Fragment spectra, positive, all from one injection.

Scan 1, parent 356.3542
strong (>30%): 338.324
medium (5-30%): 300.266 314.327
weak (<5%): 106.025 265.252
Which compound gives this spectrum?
Best ion formula, uncertain: C22H46NO2+. Much of the strong signal is not assigned to this ion. RT = 13.5 min

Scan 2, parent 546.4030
strong (>30%): 133.087 165.092 [C10H13O2+] 247.206 291.233 [C19H31O2+]
medium (5-30%): 121.066 [C8H9O+] 128.955 160.879 177.113 191.108 [C12H15O2+] 192.029 209.118 [C12H17O3+] 218.913 220.954 221.140 273.223 [C19H29O+] 292.924 319.342 403.234 [C20H35O8+] 443.675 479.683 520.349
weak (<5%): 94.963 109.892 113.864 253.112 303.215 339.132
Best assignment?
[M+NH4]+ of C29H52O8; a weak lead is CCCCCCCCCc1ccc(OCCOCCOCCOCCOCCOCCOCCO)cc1 or something close to it. Estimated probability 0.51. RT = 13.5 min.
Ranked candidates for C29H52O8 [M+NH4]+: 21% CCCCCCCCCc1ccc(OCCOCCOCCOCCOCCOCCOCCO)cc1 | 17% CCCCCCC(C)(C)c1ccc(OCCOCCOCCOCCOCCOCCOCCO)cc1 | 62% something else

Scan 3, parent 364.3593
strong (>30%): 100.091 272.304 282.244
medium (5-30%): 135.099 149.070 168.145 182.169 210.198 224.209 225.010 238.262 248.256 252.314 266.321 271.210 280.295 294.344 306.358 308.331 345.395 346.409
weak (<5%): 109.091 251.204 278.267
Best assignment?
The ion is C24H46NO+. A better scan would help confirm this. Much of the strong signal is not assigned to this ion. RT = 13.6 min

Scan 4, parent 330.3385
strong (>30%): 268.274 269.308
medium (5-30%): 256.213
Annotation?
The ion is C20H44NO2+. RT = 13.6 min

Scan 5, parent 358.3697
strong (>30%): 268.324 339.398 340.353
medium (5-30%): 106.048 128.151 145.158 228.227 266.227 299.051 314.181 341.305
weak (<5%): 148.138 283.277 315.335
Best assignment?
Best ion formula, uncertain: C22H48NO2+. A better scan would help confirm this. RT = 13.7 min

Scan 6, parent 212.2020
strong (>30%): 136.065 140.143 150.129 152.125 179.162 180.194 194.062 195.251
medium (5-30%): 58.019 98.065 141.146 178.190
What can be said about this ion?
Best ion formula, uncertain: C13H26NO+. A better scan would help confirm this. Much of the strong signal is not assigned to this ion. RT = 13.7 min

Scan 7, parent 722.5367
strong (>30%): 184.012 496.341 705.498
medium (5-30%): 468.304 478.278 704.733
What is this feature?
Best ion formula, uncertain: C38H77NO9P+. A better scan would help confirm this. RT = 13.7 min

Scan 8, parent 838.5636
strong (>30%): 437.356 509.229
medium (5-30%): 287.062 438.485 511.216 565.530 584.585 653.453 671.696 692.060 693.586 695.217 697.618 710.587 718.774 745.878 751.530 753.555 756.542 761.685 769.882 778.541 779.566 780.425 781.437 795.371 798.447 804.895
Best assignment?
Best ion formula, uncertain: C46H81NO10P+. A better scan would help confirm this. RT = 13.8 min

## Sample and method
Organism: Homo sapiens
Acquired on: LTQ Orbitrap Velos
Preparation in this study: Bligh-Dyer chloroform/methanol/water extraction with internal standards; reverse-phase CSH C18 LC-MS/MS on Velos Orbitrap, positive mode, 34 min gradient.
Time: 48 h
Material: cells
Treatment: viral protein S plasmid
Strain: HEK293T
Data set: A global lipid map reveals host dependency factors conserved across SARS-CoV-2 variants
